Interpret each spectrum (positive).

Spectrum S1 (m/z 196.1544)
[87.044[100](C4H7O2+)  101.060[42](C5H9O2+)  89.060[35](C4H9O2+)  147.065[34]  85.029[32](C4H5O2+)  129.055[29]  90.063[27]  178.085[22]  99.044[16](C5H7O2+)  115.039[15]  97.029[14]  75.044[12](C3H7O2+)  150.092[11]  178.122[11]  134.089[10]  164.071[10]  136.076[8]  111.044[8]  178.050[8]  178.098[7]  122.060[6]  133.086[6](C6H13O3+)  150.055[6]  136.112[5]  168.065[5]  150.128[5]  165.066[5]  154.086[4]]
-> Tentative composition C8H22NO4+. (p = 0.68). RT 63 s.

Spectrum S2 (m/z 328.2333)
[89.060[100](C4H9O2+)  283.176[98](C12H27O7+)  87.044[69](C4H7O2+)  133.086[65](C6H13O3+)  85.029[51](C4H5O2+)  97.029[49](C5H5O2+)  111.044[46](C6H7O2+)  127.039[41](C6H7O3+)  131.070[37](C6H11O3+)  99.044[32](C5H7O2+)  169.050[28]  115.039[26](C5H7O3+)  139.039[25](C7H7O3+)  103.039[24](C4H7O3+)  311.123[22]  129.055[22](C6H9O3+)  225.075[20]  83.049[19](C5H7O+)  177.113[18](C8H17O4+)  75.044[17](C3H7O2+)  310.095[16]  155.034[16]  211.060[16]  101.060[15](C5H9O2+)  113.060[15](C6H9O2+)  117.055[14](C5H9O3+)  147.065[14](C6H11O4+)  113.023[13](C5H5O3+)]
-> Tentatively CCOCCOCCOCCOCCOCCOCCO (C14H30O7, [M+NH4]+). Likely class: Organooxygen compounds. A better scan would help confirm this. (p = 0.57). RT 59 s.
Chance of each structure for C14H30O7 [M+NH4]+: CCOCCOCCOCCOCCOCCOCCO 57%; not listed 43%

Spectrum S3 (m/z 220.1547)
[220.154[100](C10H22NO4+ precursor)  99.044[46](C5H7O2+)  142.087[42](C7H12NO2+)  125.060[35](C7H9O2+)  111.044[34](C6H7O2+)  202.108[32]  128.071[32]  184.097[28]  170.081[25]  83.049[25](C5H7O+)  205.159[19]  110.060[18](C6H8NO+)  124.076[17](C7H10NO+)  100.076[16](C5H10NO+)  166.086[16]  98.060[13](C5H8NO+)  143.071[12](C7H11O3+)  140.071[12](C7H10NO2+)  97.065[12](C6H9O+)  152.071[11]  85.029[10](C4H5O2+)  160.097[10](C7H14NO3+)  126.055[10]  86.060[10](C4H8NO+)  113.059[9](C6H9O2+)  202.142[9]  167.070[9]  84.045[9](C4H6NO+)]
-> Ion C10H22NO4+, likely [M+H]+ of C10H21NO4; structure open. (p = 0.77). RT 51 s.

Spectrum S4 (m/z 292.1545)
[292.155[100](C16H22NO4+ precursor)  274.108[2]  95.049[2](C6H7O+)  275.103[2]  242.103[2]  246.114[2](C14H16NO3+)  139.076[2](C8H11O2+)  124.076[2](C7H10NO+)  232.134[2](C14H18NO2+)  246.149[1](C15H20NO2+)  194.100[1]  83.049[1](C5H7O+)  230.118[1](C14H16NO2+)  111.044[1](C6H7O2+)  116.071[1](C5H10NO2+)  110.060[1](C6H8NO+)  138.055[1](C7H8NO2+)  182.082[1](C9H12NO3+)  98.060[1](C5H8NO+)  274.149[1]  260.152[1]  128.070[1](C6H10NO2+)  153.055[1](C8H9O3+)  218.119[1]  130.087[1](C6H12NO2+)  204.101[1](C12H14NO2+)  257.102[1]  164.071[1](C9H10NO2+)]
-> Ion C16H22NO4+, likely [M+H]+ of C16H21NO4; structure open. (p = 0.78). RT 74 s.

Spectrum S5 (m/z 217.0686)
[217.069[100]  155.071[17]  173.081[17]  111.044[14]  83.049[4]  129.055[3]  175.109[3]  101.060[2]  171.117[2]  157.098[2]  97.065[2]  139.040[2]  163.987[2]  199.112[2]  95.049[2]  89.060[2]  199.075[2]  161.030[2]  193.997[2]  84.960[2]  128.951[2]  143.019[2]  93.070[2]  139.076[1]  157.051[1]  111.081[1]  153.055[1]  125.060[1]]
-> Ion C7H14NaO6+, likely [M+Na]+ of C7H14O6; structure open. RT 50 s.

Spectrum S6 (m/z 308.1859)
[308.186[100](C17H26NO4+ precursor)  111.044[6](C6H7O2+)  291.134[6]  129.055[5](C6H9O3+)  83.049[4](C5H7O+)  276.145[4]  85.029[4](C4H5O2+)  195.065[4](C10H11O4+)  135.044[3](C8H7O2+)  148.097[3](C6H14NO3+)  146.081[3](C6H12NO3+)  125.060[2](C7H9O2+)  99.044[2](C5H7O2+)  123.104[2]  128.071[2](C6H10NO2+)  110.060[2](C6H8NO+)  290.144[2]  131.070[2](C6H11O3+)  113.060[2](C6H9O2+)  263.101[2]  134.081[2](C5H12NO3+)  97.065[2](C6H9O+)  290.176[1](C17H24NO3+)  291.097[1]  153.055[1](C8H9O3+)  86.060[1](C4H8NO+)  169.050[1](C8H9O4+)  290.102[1]]
-> Tentative composition C17H26NO4+. A better scan would help confirm this. (p = 0.79). RT 72 s.
Chance of each structure for C17H25NO4 [M+H]+: 9-Methylstreptimidone, CC=CC(C)=CC(C)C(=O)CC(O)CC1CC(=O)NC(=O)C1 13%; not listed 87%

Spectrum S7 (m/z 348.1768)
[348.179[100](C14H26N3O7+ precursor)  136.062[47]  331.151[37](C14H23N2O7+)  289.140[23](C12H21N2O6+)  330.171[9]  194.081[8]  110.060[8](C6H8NO+)  313.093[7]  152.071[6](C8H10NO2+)  290.124[6](C12H20NO7+)  134.061[6](C8H8NO+)  128.071[6](C6H10NO2+)  253.120[5]  135.045[5](C8H7O2+)  313.137[5]  86.060[5](C4H8NO+)  124.076[5](C7H10NO+)  295.081[4]  97.076[4](C5H9N2+)  271.128[4](C12H19N2O5+)  180.065[4](C9H10NO3+)  82.065[4](C5H8N+)  138.055[4](C7H8NO2+)  126.055[4](C6H8NO2+)  229.118[4](C10H17N2O4+)  111.044[3](C6H7O2+)  151.087[3](C8H11N2O+)  303.156[3](C13H23N2O6+)]
-> Tentative composition C14H26N3O7+. (p = 0.52). RT 55 s.

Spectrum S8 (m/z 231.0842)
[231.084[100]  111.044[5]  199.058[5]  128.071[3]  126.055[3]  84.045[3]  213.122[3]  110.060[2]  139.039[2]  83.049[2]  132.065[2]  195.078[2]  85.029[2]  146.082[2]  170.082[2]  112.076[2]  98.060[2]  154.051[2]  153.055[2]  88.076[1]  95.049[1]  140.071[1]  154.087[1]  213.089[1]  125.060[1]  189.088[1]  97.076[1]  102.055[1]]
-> Mass differences fit CH4O to 199.058. By mass alone: 154.087 C8H12NO2+, 140.071 C7H10NO2+, 128.071 C6H10NO2+, 126.055 C6H8NO2+, 112.076 C6H10NO+, 110.060 C6H8NO+, 102.055 C4H8NO2+, 98.060 C5H8NO+, 97.076 C5H9N2+, 95.049 C6H7O+, 88.076 C4H10NO+, 84.045 C4H6NO+. No confident formula. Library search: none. RT 55 s.

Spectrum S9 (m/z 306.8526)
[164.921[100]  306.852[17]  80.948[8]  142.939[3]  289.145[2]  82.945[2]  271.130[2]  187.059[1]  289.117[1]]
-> Reads as inorganic or metal-containing ion. (p = 0.80). RT 47 s.

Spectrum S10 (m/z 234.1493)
[234.149[100](C14H20NO2+ precursor)  210.953[3]  216.103[3]  217.109[2]  188.107[2](C12H14NO+)  80.948[1]  99.044[1](C5H7O2+)  216.140[1]  125.060[1](C7H9O2+)  142.087[1](C7H12NO2+)  111.044[1](C6H7O2+)  174.128[1](C12H16N+)  83.049[1](C5H7O+)  173.082[1]  202.124[1](C13H16NO+)  188.144[1](C13H18N+)  152.071[1](C8H10NO2+)  128.071[1](C6H10NO2+)  97.065[1](C6H9O+)  124.076[1](C7H10NO+)  100.076[1](C5H10NO+)  184.097[1]  110.060[1](C6H8NO+)  113.060[1](C6H9O2+)  155.071[1]  98.060[1](C5H8NO+)  202.107[1]  75.044[1](C3H7O2+)]
-> Tentative composition C14H20NO2+. (p = 0.79). RT 42 s.

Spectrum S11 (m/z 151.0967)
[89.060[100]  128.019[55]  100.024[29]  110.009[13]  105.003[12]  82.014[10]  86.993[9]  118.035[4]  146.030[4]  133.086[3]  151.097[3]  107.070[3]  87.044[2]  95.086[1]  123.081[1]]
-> Likely Triethylene glycol, OCCOCCOCCO (C6H14O4, [M+H]+). RT 60 s.

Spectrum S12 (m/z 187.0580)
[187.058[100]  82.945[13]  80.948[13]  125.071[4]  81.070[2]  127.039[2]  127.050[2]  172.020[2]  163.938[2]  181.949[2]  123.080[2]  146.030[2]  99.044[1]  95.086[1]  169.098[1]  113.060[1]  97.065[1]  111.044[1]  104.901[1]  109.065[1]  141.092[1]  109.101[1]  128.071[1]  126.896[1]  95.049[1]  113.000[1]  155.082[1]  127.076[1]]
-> Tentative composition C6H12NaO5+. RT 48 s.

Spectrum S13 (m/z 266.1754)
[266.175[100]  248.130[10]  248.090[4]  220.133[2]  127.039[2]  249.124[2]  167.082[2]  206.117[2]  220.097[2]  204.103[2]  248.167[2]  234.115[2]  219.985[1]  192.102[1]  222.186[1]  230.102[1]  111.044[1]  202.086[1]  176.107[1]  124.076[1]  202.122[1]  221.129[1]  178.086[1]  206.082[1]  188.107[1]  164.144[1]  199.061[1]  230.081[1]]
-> Tentative composition C15H24NO3+. RT 42 s.

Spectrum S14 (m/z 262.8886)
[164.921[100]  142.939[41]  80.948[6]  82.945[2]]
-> Reads as inorganic or metal-containing ion. (p = 0.80). RT 47 s.

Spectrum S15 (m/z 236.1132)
[138.055[100](C7H8NO2+)  126.055[73](C6H8NO2+)  218.102[34](C9H16NO5+)  200.092[34](C9H14NO4+)  182.082[31](C9H12NO3+)  140.071[26](C7H10NO2+)  97.028[26](C5H5O2+)  168.066[25](C8H10NO3+)  158.081[25](C7H12NO3+)  84.045[23](C4H6NO+)  186.076[23](C8H12NO4+)  98.060[23](C5H8NO+)  144.066[22](C6H10NO3+)  141.055[21](C7H9O3+)  204.087[20](C8H14NO5+)  96.045[17](C5H6NO+)  111.044[15](C6H7O2+)  90.055[13](C3H8NO2+)  109.029[9](C6H5O2+)  108.044[9](C6H6NO+)  127.039[9](C6H7O3+)  159.066[9](C7H11O4+)  114.055[8](C5H8NO2+)  99.044[8](C5H7O2+)  128.071[7](C6H10NO2+)  212.941[7]  85.029[7](C4H5O2+)  176.092[7](C7H14NO4+)]
-> [M+H]+ of C9H17NO6; probably Methyl 2-acetamido-2-deoxy-glucopyranoside, COC1OC(CO)C(O)C(O)C1NC(C)=O or a near isomer. Likely class: Organooxygen compounds. (p = 0.76). RT 52 s.

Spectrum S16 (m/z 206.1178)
[206.118[100](C12H16NO2+ precursor)  174.113[9]  118.086[9](C5H12NO2+)  99.044[9](C5H7O2+)  156.066[7]  114.055[5](C5H8NO2+)  88.076[5](C4H10NO+)  98.060[4](C5H8NO+)  112.076[4](C6H10NO+)  97.065[3](C6H9O+)  132.102[3]  188.107[3](C12H14NO+)  86.060[3](C4H8NO+)  113.060[2](C6H9O2+)  128.071[2](C6H10NO2+)  156.102[2](C8H14NO2+)  174.077[2]  146.081[2]  85.029[2](C4H5O2+)  111.044[2](C6H7O2+)  142.086[2](C7H12NO2+)  100.076[2](C5H10NO+)  97.029[2](C5H5O2+)  160.112[2](C11H14N+)  84.081[2](C5H10N+)  110.060[2](C6H8NO+)  146.096[1](C10H12N+)  84.045[1](C4H6NO+)]
-> Tentative composition C12H16NO2+. (p = 0.81). RT 62 s.

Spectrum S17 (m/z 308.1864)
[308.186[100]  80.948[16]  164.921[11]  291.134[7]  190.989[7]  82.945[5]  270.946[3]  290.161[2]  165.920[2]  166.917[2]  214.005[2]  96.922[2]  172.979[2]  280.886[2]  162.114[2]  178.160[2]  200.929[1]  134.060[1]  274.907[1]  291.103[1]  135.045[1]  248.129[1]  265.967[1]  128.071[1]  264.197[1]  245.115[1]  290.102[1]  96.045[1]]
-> Tentative composition C17H26NO4+. A better scan would help confirm this. RT 46 s.

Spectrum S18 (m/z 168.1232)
[89.060[100](C4H9O2+ (piece *CCOCCO))  151.097[52](C6H15O4+)  133.086[12](C6H13O3+)  107.070[5](C4H11O3+ (piece *OCCOCCO))  126.055[3]  150.056[2]  136.076[2]  150.092[2]  140.070[1]  84.960[1]  122.060[1]]
-> Likely Triethylene glycol, OCCOCCOCCO (C6H14O4, [M+NH4]+). Likely class: Organooxygen compounds. (p = 0.81). RT 64 s.
Chance of each structure for C6H14O4 [M+NH4]+: Triethylene glycol, OCCOCCOCCO 81%; not listed 19%

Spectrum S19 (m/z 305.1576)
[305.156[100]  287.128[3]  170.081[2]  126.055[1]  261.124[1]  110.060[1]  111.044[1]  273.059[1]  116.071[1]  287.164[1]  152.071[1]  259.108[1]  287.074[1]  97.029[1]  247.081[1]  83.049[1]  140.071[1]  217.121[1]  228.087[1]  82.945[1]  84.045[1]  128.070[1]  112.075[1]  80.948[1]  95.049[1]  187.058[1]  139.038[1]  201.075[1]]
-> Tentative composition C12H26NaO7+. Another ion of the same compound would help confirm this. RT 49 s.

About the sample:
Source given for the study: Ocean Environmental Samples
Instrument: Q Exactive
Study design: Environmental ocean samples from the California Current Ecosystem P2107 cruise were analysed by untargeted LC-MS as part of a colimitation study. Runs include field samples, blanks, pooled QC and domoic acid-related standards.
Sample: method: Q Exactive
Project: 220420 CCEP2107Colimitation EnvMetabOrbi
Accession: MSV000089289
